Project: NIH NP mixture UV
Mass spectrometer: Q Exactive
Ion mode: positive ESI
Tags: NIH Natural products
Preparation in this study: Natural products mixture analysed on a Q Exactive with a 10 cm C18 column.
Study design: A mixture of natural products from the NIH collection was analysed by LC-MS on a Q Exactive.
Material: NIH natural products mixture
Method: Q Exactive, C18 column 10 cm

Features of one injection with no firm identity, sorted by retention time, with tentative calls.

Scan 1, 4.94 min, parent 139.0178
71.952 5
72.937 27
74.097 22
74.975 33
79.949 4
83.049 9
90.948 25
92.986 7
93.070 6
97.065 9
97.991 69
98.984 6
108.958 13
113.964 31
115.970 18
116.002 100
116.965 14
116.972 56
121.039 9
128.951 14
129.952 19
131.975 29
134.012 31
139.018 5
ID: Reads as inorganic or metal-containing ion.

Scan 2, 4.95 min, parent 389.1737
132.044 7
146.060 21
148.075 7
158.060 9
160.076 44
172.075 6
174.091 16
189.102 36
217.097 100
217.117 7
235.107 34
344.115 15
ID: Ion formula probably C20H26ClN4O2+.
Annotated peaks: 132.044 = C8H6NO+; 146.060 = C9H8NO+; 148.075 = C9H10NO+; 158.060 = C10H8NO+; 160.076 = C10H10NO+; 172.075 = C11H10NO+; 174.091 = C11H12NO+; 189.102 = C11H13N2O+; 217.097 = C12H13N2O2+ (C8H13ClN2 lost); 344.115 = C18H19ClN3O2+ (C2H7N lost)

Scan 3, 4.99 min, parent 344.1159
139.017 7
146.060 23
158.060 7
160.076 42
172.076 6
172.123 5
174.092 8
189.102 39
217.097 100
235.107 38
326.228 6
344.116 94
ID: [M+H]+ of C18H18ClN3O2; a weak lead is O=C(Nc1ccc(Cl)cc1)N1CC2CC(C1)c1cccc(=O)n1C2 or something close to it. Likely class: Lupin alkaloids.
Structure candidates for C18H18ClN3O2 [M+H]+, most likely first: 20% O=C(Nc1ccc(Cl)cc1)N1CC2CC(C1)c1cccc(=O)n1C2; 11% O=C(Nc1cccc(Cl)c1)N1CC2CC(C1)c1cccc(=O)n1C2; 4% O=C(Nc1ccccc1Cl)N1CC2CC(C1)c1cccc(=O)n1C2; 65% other
Annotated peaks: 146.060 = C9H8NO+ (C9H11ClN2O lost); 158.060 = C10H8NO+ (C8H11ClN2O lost); 160.076 = C10H10NO+ (C8H9ClN2O lost); 172.076 = C11H10NO+ (C7H9ClN2O lost); 174.092 = C11H12NO+ (C7H7ClN2O lost); 189.102 = C11H13N2O+ (C7H6ClNO lost); 217.097 = C12H13N2O2+ (C6H6ClN lost); 344.116 = precursor

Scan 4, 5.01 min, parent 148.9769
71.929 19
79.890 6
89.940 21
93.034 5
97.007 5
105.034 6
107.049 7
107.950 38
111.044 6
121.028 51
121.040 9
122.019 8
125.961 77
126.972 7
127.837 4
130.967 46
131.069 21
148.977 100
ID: Reads as iron adduct ion (FeC2H7NO3+).

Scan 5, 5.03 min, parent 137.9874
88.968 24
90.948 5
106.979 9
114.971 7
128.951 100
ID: Reads as inorganic or metal-containing ion.

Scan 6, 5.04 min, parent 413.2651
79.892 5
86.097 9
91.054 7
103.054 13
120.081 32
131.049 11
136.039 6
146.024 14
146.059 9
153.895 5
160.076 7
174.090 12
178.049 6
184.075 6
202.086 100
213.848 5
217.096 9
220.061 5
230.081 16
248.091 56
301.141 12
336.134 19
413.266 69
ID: No confident match or formula.

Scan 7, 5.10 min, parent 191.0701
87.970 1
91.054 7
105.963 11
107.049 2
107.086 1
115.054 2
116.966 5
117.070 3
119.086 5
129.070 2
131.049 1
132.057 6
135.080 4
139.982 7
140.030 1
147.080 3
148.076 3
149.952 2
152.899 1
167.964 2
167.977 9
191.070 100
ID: Ion formula C11H11O3+; adduct and structure open.

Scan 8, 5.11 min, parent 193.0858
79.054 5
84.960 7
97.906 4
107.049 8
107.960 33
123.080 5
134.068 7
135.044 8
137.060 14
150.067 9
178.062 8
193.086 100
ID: C11H13O3+; most likely C11H12O3 as [M+H]+. No structure assigned.
Structure candidates for C11H12O3 [M+H]+, most likely first: 17% Piperonyl acetone, CC(=O)CCc1ccc2c(c1)OCO2; 6% Helional, CC(C=O)Cc1ccc2c(c1)OCO2; 3% 1,4-bis(ethenoxy)-2-methoxybenzene, C=COc1ccc(OC=C)c(OC)c1; 74% other
Annotated peaks: 79.054 = C6H7+ (C5H6O3 lost); 107.049 = C7H7O+ (C4H6O2 lost); 123.080 = C8H11O+ (C3H2O2 lost); 135.044 = C8H7O2+ (C3H6O lost); 137.060 = C8H9O2+ (C3H4O lost); 150.067 = C9H10O2+•; 178.062 = C10H10O3+•; 193.086 = precursor

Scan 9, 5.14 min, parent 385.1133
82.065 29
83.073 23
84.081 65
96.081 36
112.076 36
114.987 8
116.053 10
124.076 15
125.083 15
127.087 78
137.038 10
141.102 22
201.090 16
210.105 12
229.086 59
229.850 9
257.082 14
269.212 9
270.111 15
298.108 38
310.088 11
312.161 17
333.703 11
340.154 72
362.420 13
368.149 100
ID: Ion formula C19H17F3N2NaO2+; adduct and structure open. Likely class: Lupin alkaloids. Another ion of the same compound would help confirm this.
Annotated peaks: 82.065 = C5H8N+; 84.081 = C5H10N+; 96.081 = C6H10N+; 112.076 = C6H10NO+; 124.076 = C7H10NO+; 127.087 = C6H11N2O+; 141.102 = C7H13N2O+; 201.090 = C13H13O2+ (C6H4F3N2Na lost); 229.086 = C15H12NNa+•; 257.082 = C13H13FNNaO2+•

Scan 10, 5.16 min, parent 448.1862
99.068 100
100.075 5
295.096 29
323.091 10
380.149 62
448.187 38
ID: [M+H]+ of C25H25N3O5; best candidate, uncertain: COc1ccc(-c2cc(=O)oc3c(C)c(OCC(=O)NCCCn4ccnc4)ccc23)cc1. Likely class: Neoflavonoids.
Structure candidates for C25H25N3O5 [M+H]+, most likely first: 55% COc1ccc(-c2cc(=O)oc3c(C)c(OCC(=O)NCCCn4ccnc4)ccc23)cc1; 45% other
Annotated peaks: 100.075 = C5H10NO+; 295.096 = C18H15O4+ (C7H11N3O lost); 323.091 = C19H15O5+ (C6H11N3 lost); 380.149 = C22H22NO5+ (C3H4N2 lost); 448.187 = precursor

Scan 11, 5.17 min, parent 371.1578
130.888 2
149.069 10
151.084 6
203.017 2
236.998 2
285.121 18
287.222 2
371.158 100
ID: C18H24N2NaO5+; most likely C18H24N2O5 as [M+Na]+. No structure assigned.
Annotated peaks: 149.069 = C6H10N2NaO+; 151.084 = C6H12N2NaO+; 285.121 = C14H18N2NaO3+ (C4H6O2 lost); 371.158 = precursor

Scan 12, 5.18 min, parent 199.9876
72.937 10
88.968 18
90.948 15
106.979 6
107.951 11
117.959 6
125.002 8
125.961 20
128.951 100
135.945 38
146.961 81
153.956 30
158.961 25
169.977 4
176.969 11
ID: Reads as inorganic or metal-containing ion.

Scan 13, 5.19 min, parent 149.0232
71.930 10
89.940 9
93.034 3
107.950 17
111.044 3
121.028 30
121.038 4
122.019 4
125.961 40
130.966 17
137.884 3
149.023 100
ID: Reads as inorganic or metal-containing ion.

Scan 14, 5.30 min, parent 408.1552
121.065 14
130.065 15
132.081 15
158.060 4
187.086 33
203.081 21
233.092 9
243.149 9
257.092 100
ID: [M+H]+ of C22H21N3O5, probably O=C(CCN1C(=O)C2Cc3ccccc3CN2C1=O)NC(C(=O)O)c1ccccc1. Likely class: Carboxylic acids and derivatives.
Structure candidates for C22H21N3O5 [M+H]+, most likely first: 75% O=C(CCN1C(=O)C2Cc3ccccc3CN2C1=O)NC(C(=O)O)c1ccccc1; 3% O=C(CC1N=C(O)C2Cc3ccccc3CN2C1=O)NC(C(=O)O)c1ccccc1 (in silico); 22% other
Annotated peaks: 121.065 = C8H9O+; 130.065 = C9H8N+; 132.081 = C9H10N+; 158.060 = C10H8NO+; 187.086 = C11H11N2O+; 203.081 = C11H11N2O2+ (*N1C(=O)C2Cc3ccccc3CN2C1=O); 233.092 = C12H13N2O3+ (C10H9NO2 lost); 257.092 = C14H13N2O3+ (*C(=O)CCN1C(=O)C2Cc3ccccc3CN2C1=O)

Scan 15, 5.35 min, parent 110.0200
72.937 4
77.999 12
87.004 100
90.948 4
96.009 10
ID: Reads as magnesium adduct ion (MgC2H4N3O+).

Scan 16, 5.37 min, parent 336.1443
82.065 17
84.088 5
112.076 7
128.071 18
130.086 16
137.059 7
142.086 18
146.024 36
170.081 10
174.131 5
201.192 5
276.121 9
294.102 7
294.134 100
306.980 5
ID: Ion formula probably C17H22NO6+.
Annotated peaks: 82.065 = C5H8N+; 112.076 = C6H10NO+; 128.071 = C6H10NO2+; 130.086 = C6H12NO2+; 137.059 = C8H9O2+ (C9H13NO4 lost); 142.086 = C7H12NO2+ (C10H10O4 lost); 170.081 = C8H12NO3+ (C9H10O3 lost); 294.134 = C15H20NO5+ (C2H2O lost)
